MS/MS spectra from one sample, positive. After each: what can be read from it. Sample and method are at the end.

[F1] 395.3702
395.369 91 "C29H47+ (precursor)";
199.151 30 "C15H19+";
185.134 16 "C14H17+";
173.133 27 "C13H17+";
161.133 20 "C12H17+";
160.123 14;
159.118 100 "C12H15+";
157.101 30 "C12H13+";
149.136 20;
147.120 63;
146.109 19;
145.102 92 "C11H13+";
135.120 17;
133.102 61 "C10H13+";
131.088 28 "C10H11+";
129.072 17 "C10H9+";
123.118 15 "C9H15+";
121.101 24 "C9H13+";
117.070 19 "C9H9+";
109.104 30;
107.086 25 "C8H11+";
105.072 32;
98.986 14;
95.087 30 "C7H11+";
93.070 22 "C7H9+";
91.056 13 "C7H7+";
89.061 18;
81.071 28 "C6H9+"
Annotation: Ion C29H47+, likely [M+H-2H2O]+ of C29H50O2; structure open. Confidence 0.89. RT 7.8 min.

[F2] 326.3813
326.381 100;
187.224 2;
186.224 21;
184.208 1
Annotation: Ion formula C22H48N+; adduct and structure open. A better scan would help confirm this. RT 7.7 min.

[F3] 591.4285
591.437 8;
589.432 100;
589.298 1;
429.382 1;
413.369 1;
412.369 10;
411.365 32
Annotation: Best ion formula, uncertain: C35H59O7+. Some main peaks are unassigned, so the spectrum may be mixed. RT 8.0 min.

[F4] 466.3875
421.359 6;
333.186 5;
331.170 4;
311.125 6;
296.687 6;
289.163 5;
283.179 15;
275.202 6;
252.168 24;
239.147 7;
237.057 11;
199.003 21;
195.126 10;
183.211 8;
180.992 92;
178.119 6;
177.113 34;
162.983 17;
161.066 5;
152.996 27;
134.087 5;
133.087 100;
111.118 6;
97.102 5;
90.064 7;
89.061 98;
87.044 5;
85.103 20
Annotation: Fragments with one fitting formula: 111.118 C8H15+, 97.102 C7H13+, 89.061 C4H9O2+, 85.103 C6H13+. Often a marker: 89.061 (polyethylene glycol unit); isomers are possible. RT 7.5 min.

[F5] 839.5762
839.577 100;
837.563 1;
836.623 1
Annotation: Best ion formula, uncertain: C41H84NaO15+. A better scan would help confirm this. RT 7.3 min.

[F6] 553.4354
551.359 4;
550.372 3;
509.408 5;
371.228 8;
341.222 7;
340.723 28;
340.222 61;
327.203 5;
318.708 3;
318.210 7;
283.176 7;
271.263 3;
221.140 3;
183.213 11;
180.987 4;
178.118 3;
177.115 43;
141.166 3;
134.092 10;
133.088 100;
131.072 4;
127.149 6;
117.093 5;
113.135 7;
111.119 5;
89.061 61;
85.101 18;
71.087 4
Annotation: Ion formula C29H61O9+; adduct and structure open. A better scan would help confirm this. Some main peaks are unassigned, so the spectrum may be mixed. RT 7.4 min.

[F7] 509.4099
507.333 100;
483.298 3;
465.380 6 "C25H53O7+";
443.307 3;
381.188 3;
377.223 4;
375.202 4;
362.238 4;
340.725 4;
333.191 11;
327.205 6 "C14H31O8+";
296.192 3;
283.178 3;
243.121 3;
239.150 3;
227.241 3;
221.145 4;
177.114 24;
144.078 3;
134.090 5;
133.088 57;
113.134 3;
99.121 3;
90.065 3;
89.061 47;
85.102 15 "C6H13+";
83.090 3;
71.088 8
Annotation: Ion C27H57O8+, likely [M+H]+ of C27H56O8; structure open. Likely class: Organooxygen compounds. A better scan would help confirm this. Confidence 0.86. RT 7.3 min.
Candidates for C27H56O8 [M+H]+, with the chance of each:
10% CCCCCCCCCCCCCOCCOCCOCCOCCOCCOCCOCCO
8% CC(C)CCCCCCCCCCOCCOCCOCCOCCOCCOCCOCCO
82% none of these

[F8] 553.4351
551.346 9;
509.412 4;
504.335 3;
371.225 5 "C16H35O9+";
340.223 4;
327.203 7 "C14H31O8+";
318.216 3;
296.198 4;
283.174 3;
271.268 4;
221.142 7;
183.214 11;
178.117 4;
177.115 36;
141.168 3;
134.091 6;
133.088 100 "C6H13O3+";
133.053 3;
127.148 4;
117.092 6 "C6H13O2+";
113.134 3;
111.118 3;
90.062 4;
89.061 55 "C4H9O2+";
89.039 4;
87.046 4 "C4H7O2+";
85.102 8 "C6H13+";
71.090 3
Annotation: Ion C29H61O9+, likely [M+H]+ of C29H60O9; structure open. Likely class: Organooxygen compounds. A better scan would help confirm this. Confidence 0.86. RT 7.6 min.
Candidates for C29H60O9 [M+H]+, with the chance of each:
29% CCCCCCCCCCCCCOCCOCCOCCOCCOCCOCCOCCOCCO
4% CC(C)CCCCCCCCCCOCCOCCOCCOCCOCCOCCOCCOCCO
67% none of these

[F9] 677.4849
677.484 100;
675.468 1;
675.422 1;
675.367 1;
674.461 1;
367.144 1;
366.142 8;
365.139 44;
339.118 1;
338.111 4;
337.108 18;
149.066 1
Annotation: Best ion formula, uncertain: C34H70NaO11+. This ion alone may not settle the call. RT 7.8 min.

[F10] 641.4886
641.489 5 "C33H69O11+ (precursor)";
639.880 4;
639.413 48;
638.388 8;
597.459 4;
472.299 3;
459.286 7 "C20H43O11+";
384.254 4;
340.225 3;
327.202 3;
265.155 3;
227.240 5 "C15H31O+";
221.142 9;
183.214 4;
177.116 40;
175.099 6 "C8H15O4+";
134.091 9;
133.088 100 "C6H13O3+";
127.150 7 "C9H19+";
125.135 4;
117.093 8 "C6H13O2+";
113.133 5 "C8H17+";
111.118 4;
99.118 5 "C7H15+";
89.061 45 "C4H9O2+";
87.046 3;
85.103 12 "C6H13+";
71.087 5 "C5H11+"
Annotation: Ion C33H69O11+, likely [M+H]+ of C33H68O11; structure open. A better scan would help confirm this. Confidence 0.87. RT 7.3 min.
Candidates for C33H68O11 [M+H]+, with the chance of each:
27% C13-Alcohol-10-ethoxylate, CCCCCCCCCCCCCOCCOCCOCCOCCOCCOCCOCCOCCOCCOCCO
73% none of these

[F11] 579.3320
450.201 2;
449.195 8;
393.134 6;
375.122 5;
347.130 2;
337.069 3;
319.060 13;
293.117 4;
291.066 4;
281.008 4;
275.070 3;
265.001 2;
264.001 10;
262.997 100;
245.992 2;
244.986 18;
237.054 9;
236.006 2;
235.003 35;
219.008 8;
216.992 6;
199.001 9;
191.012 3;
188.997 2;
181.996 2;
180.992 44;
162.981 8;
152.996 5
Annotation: Best ion formula, uncertain: C28H52O10P+. A better scan would help confirm this. RT 8.2 min.

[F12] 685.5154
685.508 6 "C35H73O12+ (precursor)";
683.455 7;
683.427 7;
682.435 7;
619.441 4;
503.315 5;
384.250 4;
355.289 11;
341.270 5 "C20H37O4+";
315.290 6 "C19H39O3+";
309.189 4;
271.266 5 "C17H35O2+";
227.239 4 "C15H31O+";
221.142 12;
183.215 8;
178.119 5;
177.114 45 "C8H17O4+";
161.120 4;
134.092 7;
133.088 100 "C6H13O3+";
127.151 7;
117.093 6;
113.134 6 "C8H17+";
99.118 6 "C7H15+";
89.061 53 "C4H9O2+";
87.045 4 "C4H7O2+";
85.102 12 "C6H13+";
71.086 6 "C5H11+"
Annotation: Ion C35H73O12+, likely [M+H]+ of C35H72O12; structure open. Likely class: Organooxygen compounds. Confidence 0.89. RT 7.4 min.
Candidates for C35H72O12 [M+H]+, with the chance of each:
42% CCCCCCCCCCCCCOCCOCCOCCOCCOCCOCCOCCOCCOCCOCCOCCO
5% CC(C)CCCCCCCCCCOCCOCCOCCOCCOCCOCCOCCOCCOCCOCCOCCO
53% none of these

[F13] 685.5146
685.512 5 "C35H73O12+ (precursor)";
683.928 7;
683.431 22;
682.907 7;
682.413 13;
641.483 5 "C33H69O11+";
636.413 10;
503.304 5 "C22H47O12+";
459.286 5 "C20H43O11+";
362.732 5;
355.284 17 "C21H39O4+";
341.267 9 "C20H37O4+";
337.106 4;
271.263 6 "C17H35O2+";
265.166 4 "C12H25O6+";
221.141 11 "C10H21O5+";
183.216 10;
177.115 49;
133.088 100 "C6H13O3+";
131.071 4 "C6H11O3+";
127.151 6;
117.095 8;
111.120 6;
99.120 4;
97.103 5 "C7H13+";
89.061 50 "C4H9O2+";
87.046 6 "C4H7O2+";
85.103 8 "C6H13+"
Annotation: Ion C35H73O12+, likely [M+H]+ of C35H72O12; structure open. Likely class: Organooxygen compounds. Confidence 0.87. RT 7.3 min.
Candidates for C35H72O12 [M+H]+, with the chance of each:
42% CCCCCCCCCCCCCOCCOCCOCCOCCOCCOCCOCCOCCOCCOCCOCCO
5% CC(C)CCCCCCCCCCOCCOCCOCCOCCOCCOCCOCCOCCOCCOCCOCCO
53% none of these

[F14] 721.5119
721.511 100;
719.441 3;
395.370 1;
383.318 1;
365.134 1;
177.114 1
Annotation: Best ion formula, uncertain: C36H74NaO12+. This ion alone may not settle the call. RT 7.8 min.

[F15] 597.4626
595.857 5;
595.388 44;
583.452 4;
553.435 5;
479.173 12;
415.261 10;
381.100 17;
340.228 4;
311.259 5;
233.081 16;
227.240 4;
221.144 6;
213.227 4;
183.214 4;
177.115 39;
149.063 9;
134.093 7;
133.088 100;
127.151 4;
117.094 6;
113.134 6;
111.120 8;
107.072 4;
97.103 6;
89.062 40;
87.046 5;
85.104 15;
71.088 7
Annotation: Best ion formula, uncertain: C31H65O10+. A better scan would help confirm this. Some main peaks are unassigned, so the spectrum may be mixed. RT 7.3 min.

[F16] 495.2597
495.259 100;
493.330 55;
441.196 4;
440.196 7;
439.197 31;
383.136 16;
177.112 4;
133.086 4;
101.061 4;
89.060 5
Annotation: Mass differences fit C4H8 to 439.197. Fragments with one fitting formula: 89.060 C4H9O2+. RT 8.0 min.

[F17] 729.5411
729.550 7;
727.444 5;
726.467 10;
695.400 4;
680.439 5;
663.462 7 "C35H67O11+";
315.292 6 "C19H39O3+";
271.265 8 "C17H35O2+";
265.167 5 "C12H25O6+";
227.238 7 "C15H31O+";
221.136 12 "C10H21O5+";
184.211 4;
184.076 4;
183.212 23 "C13H27+";
178.118 11;
177.114 47 "C8H17O4+";
141.165 5 "C10H21+";
134.089 4;
133.087 100 "C6H13O3+";
127.150 5 "C9H19+";
117.093 12;
113.136 4;
99.121 5;
90.065 4;
89.061 32 "C4H9O2+";
87.048 4;
85.103 9 "C6H13+";
71.088 4
Annotation: Best ion formula, uncertain: C37H77O13+. This ion alone may not settle the call. Confidence 0.74. RT 7.4 min.

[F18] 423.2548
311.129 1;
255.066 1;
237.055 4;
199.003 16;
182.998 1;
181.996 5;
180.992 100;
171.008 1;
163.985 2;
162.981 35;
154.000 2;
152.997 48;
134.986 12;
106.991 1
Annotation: Ion formula C20H40O7P+; adduct and structure open. A better scan would help confirm this. Some main peaks are unassigned, so the spectrum may be mixed. RT 7.4 min.

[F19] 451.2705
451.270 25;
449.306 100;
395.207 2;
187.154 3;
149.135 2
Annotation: Best ion formula, uncertain: C23H40NaO7+. This ion alone may not settle the call. Some main peaks are unassigned, so the spectrum may be mixed. RT 7.9 min.

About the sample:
Source: Homo sapiens
Instrument: maXis
Preparation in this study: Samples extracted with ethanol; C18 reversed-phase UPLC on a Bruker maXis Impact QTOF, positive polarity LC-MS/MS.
Method: C18 RP-UPLC maXis Impact positive mode
Clinical group: healthy late preterm infant
Material: skin swab
Keywords: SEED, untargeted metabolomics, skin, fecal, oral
